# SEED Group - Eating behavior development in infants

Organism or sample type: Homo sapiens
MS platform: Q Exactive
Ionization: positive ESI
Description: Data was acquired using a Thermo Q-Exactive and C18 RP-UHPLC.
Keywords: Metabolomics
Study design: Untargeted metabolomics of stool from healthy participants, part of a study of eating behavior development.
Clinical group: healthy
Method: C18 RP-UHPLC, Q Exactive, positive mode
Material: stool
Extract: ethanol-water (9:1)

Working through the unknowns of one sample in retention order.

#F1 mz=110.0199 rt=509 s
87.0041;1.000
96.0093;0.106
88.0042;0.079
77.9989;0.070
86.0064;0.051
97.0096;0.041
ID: Likely magnesium adduct ion: MgC2H4N3O+. A better scan would help confirm this. Confidence 0.89.

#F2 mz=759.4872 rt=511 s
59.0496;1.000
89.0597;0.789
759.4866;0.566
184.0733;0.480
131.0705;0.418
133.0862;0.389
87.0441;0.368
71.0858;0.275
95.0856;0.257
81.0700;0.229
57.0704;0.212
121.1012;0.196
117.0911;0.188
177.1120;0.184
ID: Small ions: 133.0862 C6H13O3+, 131.0705 C6H11O3+, 89.0597 C4H9O2+, 87.0441 C4H7O2+, 59.0496 C3H7O+. Often a marker: 133.0862 (polyethylene glycol unit), 89.0597 (polyethylene glycol unit); isomers are possible.

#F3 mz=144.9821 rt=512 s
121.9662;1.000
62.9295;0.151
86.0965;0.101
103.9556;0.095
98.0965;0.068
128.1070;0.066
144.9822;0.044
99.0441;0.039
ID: Reads as inorganic or metal-containing ion. Confidence 0.80.

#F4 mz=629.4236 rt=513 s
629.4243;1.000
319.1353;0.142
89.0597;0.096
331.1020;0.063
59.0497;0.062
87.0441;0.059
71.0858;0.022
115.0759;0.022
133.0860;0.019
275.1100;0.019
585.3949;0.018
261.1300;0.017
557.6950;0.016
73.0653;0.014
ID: C32H62NaO10+; most likely C32H62O10 as [M+Na]+. No structure assigned. Confidence 0.84.

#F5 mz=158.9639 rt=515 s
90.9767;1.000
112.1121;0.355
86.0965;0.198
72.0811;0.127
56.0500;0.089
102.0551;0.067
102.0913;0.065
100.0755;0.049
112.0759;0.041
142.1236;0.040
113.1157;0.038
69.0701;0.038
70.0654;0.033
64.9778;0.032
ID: Unknown.

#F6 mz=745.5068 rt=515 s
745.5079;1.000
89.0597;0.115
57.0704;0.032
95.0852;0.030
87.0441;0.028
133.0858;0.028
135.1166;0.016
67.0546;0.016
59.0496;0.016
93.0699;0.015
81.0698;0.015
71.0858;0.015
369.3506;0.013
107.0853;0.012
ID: C38H74NaO12+; most likely C38H74O12 as [M+Na]+. No structure assigned. This ion alone may not settle the call. Confidence 0.85.

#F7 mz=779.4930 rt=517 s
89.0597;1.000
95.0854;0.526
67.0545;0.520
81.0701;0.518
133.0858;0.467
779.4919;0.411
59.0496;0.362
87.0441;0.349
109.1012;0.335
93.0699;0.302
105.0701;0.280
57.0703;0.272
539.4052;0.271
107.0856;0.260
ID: Small ions: 133.0858 C6H13O3+, 95.0854 C7H11+, 89.0597 C4H9O2+, 81.0701 C6H9+, 67.0545 C5H7+. Often a marker: 133.0858 (polyethylene glycol unit), 89.0597 (polyethylene glycol unit); isomers are possible.

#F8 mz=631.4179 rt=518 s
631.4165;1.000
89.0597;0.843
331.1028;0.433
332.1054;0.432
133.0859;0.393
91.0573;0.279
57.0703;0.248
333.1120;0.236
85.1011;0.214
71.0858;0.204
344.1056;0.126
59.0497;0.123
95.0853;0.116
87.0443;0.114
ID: Small ions: 133.0859 C6H13O3+, 89.0597 C4H9O2+, 85.1011 C6H13+, 71.0858 C5H11+, 57.0703 C4H9+. Often a marker: 133.0859 (polyethylene glycol unit), 89.0597 (polyethylene glycol unit); isomers are possible.

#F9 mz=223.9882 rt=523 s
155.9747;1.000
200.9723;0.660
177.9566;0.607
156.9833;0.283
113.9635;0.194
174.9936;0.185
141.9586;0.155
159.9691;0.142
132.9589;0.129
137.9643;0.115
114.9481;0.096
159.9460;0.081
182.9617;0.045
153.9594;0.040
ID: Reads as inorganic or metal-containing ion. Confidence 0.80.

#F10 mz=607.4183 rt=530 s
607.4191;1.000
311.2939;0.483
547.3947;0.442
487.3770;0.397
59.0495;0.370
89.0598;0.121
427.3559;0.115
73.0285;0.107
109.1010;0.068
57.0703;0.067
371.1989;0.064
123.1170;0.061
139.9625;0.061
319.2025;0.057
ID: Fragment formulas: 427.3559 C27H48NaO2+, 311.2939 C20H39O2+, 109.1010 C8H13+, 73.0285 C3H5O2+, 59.0495 C3H7O+, 57.0703 C4H9+. C33H60NaO8+; most likely C33H60O8 as [M+Na]+. No structure assigned. Confidence 0.89.

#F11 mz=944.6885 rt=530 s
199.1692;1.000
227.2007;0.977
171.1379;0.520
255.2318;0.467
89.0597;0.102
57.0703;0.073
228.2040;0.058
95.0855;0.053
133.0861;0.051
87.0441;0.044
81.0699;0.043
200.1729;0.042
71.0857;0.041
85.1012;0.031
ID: C48H98NO16+; most likely C48H94O16 as [M+NH4]+. No structure assigned. Confidence 0.88.
Ranked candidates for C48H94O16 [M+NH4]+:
CCCCCCCCCCCCCC(=O)OCCOCCOCCOCCOCCOCCOCCOCCOCCOCCOCCOCCOCCOC(=O)CCCCCCC (in silico): 11%
CCCCCCCCCCCC(=O)OCCOCCOCCOCCOCCOCCOCCOCCOCCOCCOCCOCCOCCOC(=O)CCCCCCCCC (in silico): 10%
something else: 79%

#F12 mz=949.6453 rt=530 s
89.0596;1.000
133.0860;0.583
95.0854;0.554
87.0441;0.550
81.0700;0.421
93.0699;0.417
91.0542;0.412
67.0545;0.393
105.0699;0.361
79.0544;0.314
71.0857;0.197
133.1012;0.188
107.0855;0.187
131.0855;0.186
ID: C48H94NaO16+; most likely C48H94O16 as [M+Na]+. No structure assigned. This ion alone may not settle the call. Confidence 0.77.

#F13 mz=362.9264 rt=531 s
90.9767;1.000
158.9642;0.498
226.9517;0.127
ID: Likely salt cluster ion: C5H5O10Na6+. Confidence 0.94.

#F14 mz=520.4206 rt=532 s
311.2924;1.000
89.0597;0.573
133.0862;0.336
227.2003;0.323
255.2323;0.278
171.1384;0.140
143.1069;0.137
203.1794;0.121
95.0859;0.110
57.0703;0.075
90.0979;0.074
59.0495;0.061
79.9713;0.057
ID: Tentative composition C28H58NO7+. Confidence 0.51.

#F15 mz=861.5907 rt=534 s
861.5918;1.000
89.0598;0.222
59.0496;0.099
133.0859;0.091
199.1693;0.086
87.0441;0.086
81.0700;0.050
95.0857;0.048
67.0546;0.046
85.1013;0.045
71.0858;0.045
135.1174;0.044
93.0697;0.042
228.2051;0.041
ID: Tentative composition C44H86NaO14+. A better scan would help confirm this. Confidence 0.71.
Ranked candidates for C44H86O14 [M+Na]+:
CCCCCCCCCCCC(=O)OCCOCCOCCOCCOCCOCCOCCOCCOCCOCCOCCOC(=O)CCCCCCCCC: 24%
something else: 76%

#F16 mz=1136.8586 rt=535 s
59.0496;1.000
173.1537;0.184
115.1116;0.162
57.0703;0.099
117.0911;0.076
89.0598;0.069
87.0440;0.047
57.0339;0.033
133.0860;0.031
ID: Small ions: 173.1537 C10H21O2+, 117.0911 C6H13O2+, 115.1116 C7H15O+, 59.0496 C3H7O+, 57.0703 C4H9+.

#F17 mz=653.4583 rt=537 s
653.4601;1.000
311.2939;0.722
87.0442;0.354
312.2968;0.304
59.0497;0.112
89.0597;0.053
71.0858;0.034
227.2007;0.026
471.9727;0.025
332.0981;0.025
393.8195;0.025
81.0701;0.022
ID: Small ions: 89.0597 C4H9O2+, 87.0442 C4H7O2+.

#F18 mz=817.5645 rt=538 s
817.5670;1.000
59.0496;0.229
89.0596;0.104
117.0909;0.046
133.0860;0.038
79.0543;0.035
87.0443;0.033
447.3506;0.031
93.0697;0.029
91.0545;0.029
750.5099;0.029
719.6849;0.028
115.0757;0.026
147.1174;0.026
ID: Tentatively CCCCCCCCCCCC(=O)OCCOCCOCCOCCOCCOCCOCCOCCOCCOCCOC(=O)CCCCCCCCC or a related isomer (C42H82O13, [M+Na]+). A better scan would help confirm this. Confidence 0.59.
Ranked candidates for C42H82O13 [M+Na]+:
CCCCCCCCCCCC(=O)OCCOCCOCCOCCOCCOCCOCCOCCOCCOCCOC(=O)CCCCCCCCC: 59%
something else: 41%

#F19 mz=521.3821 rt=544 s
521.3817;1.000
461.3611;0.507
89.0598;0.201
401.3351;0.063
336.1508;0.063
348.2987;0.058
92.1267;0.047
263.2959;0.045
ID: Tentative composition C29H54NaO6+. Confidence 0.54.

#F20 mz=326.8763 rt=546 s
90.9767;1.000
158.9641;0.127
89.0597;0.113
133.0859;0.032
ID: Reads as inorganic or metal-containing ion. Confidence 0.80.

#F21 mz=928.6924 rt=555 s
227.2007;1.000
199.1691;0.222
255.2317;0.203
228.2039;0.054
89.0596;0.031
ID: Tentatively CCCCCCCCCCCC(=O)OCCOCCOCCOCCOCCOCCOCCOCCOCCOCCOCCOCCOC(=O)CCCCCCCCCCC or a related isomer (C48H94O15, [M+NH4]+). Confidence 0.54.
Ranked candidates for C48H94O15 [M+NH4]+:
CCCCCCCCCCCC(=O)OCCOCCOCCOCCOCCOCCOCCOCCOCCOCCOCCOCCOC(=O)CCCCCCCCCCC: 54%
CCCCCCCCCCCCCC(=O)OCCOCCOCCOCCOCCOCCOCCOCCOCCOCCOCCOCCOC(=O)CCCCCCCCC (in silico): 5%
something else: 41%

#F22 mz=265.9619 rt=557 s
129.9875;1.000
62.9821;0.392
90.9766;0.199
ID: Reads as inorganic or metal-containing ion. Confidence 0.80.

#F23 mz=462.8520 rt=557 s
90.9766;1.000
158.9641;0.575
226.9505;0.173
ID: Likely salt cluster ion: C4H8O10Cl2Na6K+. Confidence 0.87.

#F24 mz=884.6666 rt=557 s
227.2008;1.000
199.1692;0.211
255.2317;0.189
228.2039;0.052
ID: Assigned ions: 255.2317 C16H31O2+, 227.2008 C14H27O2+, 199.1692 C12H23O2+. C46H94NO14+; most likely C46H90O14 as [M+NH4]+. No structure assigned. Confidence 0.95.
Ranked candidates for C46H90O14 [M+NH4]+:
CCCCCCCCCCCC(=O)OCCOCCOCCOCCOCCOCCOCCOCCOCCOCCOCCOC(=O)CCCCCCCCCCC: 30%
CCCCCCCCCCCCCC(=O)OCCOCCOCCOCCOCCOCCOCCOCCOCCOCCOCCOC(=O)CCCCCCCCC (in silico): 8%
something else: 62%

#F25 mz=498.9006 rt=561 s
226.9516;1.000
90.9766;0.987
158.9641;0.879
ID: Likely salt cluster ion: C7H3O10F6Na6+. Confidence 0.96.

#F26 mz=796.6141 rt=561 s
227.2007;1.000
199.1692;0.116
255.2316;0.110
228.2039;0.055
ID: Main product ions: 255.2316 C16H31O2+, 227.2007 C14H27O2+, 199.1692 C12H23O2+. Tentatively CCCCCCCCCCCC(=O)OCCOCCOCCOCCOCCOCCOCCOCCOCCOC(=O)CCCCCCCCCCC or a related isomer (C42H82O12, [M+NH4]+). Confidence 0.59.
Ranked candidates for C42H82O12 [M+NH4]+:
CCCCCCCCCCCC(=O)OCCOCCOCCOCCOCCOCCOCCOCCOCCOC(=O)CCCCCCCCCCC: 59%
CCCCCCCCCCCCCC(=O)OCCOCCOCCOCCOCCOCCOCCOCCOCCOC(=O)CCCCCCCCC (in silico): 3%
something else: 38%

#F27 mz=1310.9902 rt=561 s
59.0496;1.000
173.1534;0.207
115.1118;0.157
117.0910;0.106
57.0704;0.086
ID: Small ions: 173.1534 C10H21O2+, 117.0910 C6H13O2+, 115.1118 C7H15O+, 59.0496 C3H7O+, 57.0704 C4H9+.

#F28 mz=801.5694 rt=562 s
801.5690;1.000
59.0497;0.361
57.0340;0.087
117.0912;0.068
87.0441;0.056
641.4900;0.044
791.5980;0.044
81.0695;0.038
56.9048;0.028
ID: Tentatively CCCCCCCCCCCC(=O)OCCOCCOCCOCCOCCOCCOCCOCCOCCOC(=O)CCCCCCCCCCC or a related isomer (C42H82O12, [M+Na]+). This ion alone may not settle the call. Confidence 0.54.

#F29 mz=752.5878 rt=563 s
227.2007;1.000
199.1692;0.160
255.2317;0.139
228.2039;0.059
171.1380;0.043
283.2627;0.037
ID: Tentatively CCCCCCCCCCCC(=O)OCCOCCOCCOCCOCCOCCOCCOCCOC(=O)CCCCCCCCCCC or a related isomer (C40H78O11, [M+NH4]+). Confidence 0.52.
Ranked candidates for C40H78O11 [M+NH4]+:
CCCCCCCCCCCC(=O)OCCOCCOCCOCCOCCOCCOCCOCCOC(=O)CCCCCCCCCCC: 52%
CCCCCCCCCCCCCC(=O)OCCOCCOCCOCCOCCOCCOCCOCCOC(=O)CCCCCCCCC (in silico): 6%
something else: 42%

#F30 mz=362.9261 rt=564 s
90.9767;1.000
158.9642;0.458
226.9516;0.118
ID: Likely salt cluster ion: C5H5O10Na6+. Confidence 0.94.

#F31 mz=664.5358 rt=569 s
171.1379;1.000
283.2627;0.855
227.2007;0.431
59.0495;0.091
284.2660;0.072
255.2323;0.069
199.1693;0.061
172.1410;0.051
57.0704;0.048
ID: Fragments: 283.2627 C18H35O2+, 227.2007 C14H27O2+, 171.1379 C10H19O2+, 59.0495 C3H7O+. Tentatively CCCCCCCCCCCCCCCC(=O)OCCOCCOCCOCCOCCOCCOC(=O)CCCCCCC or a related isomer (C36H70O9, [M+NH4]+). Confidence 0.52.
Ranked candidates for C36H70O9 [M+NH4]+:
CCCCCCCCCCCCCCCC(=O)OCCOCCOCCOCCOCCOCCOC(=O)CCCCCCC: 29%
CCCCCCCCCCCC(=O)OCCOCCOCCOCCOCCOCCOC(=O)CCCCCCCCCCC: 28%
CCCCCCCCCCCCCC(=O)OCCOCCOCCOCCOCCOCCOC(=O)CCCCCCCCC (in silico): 4%
something else: 39%
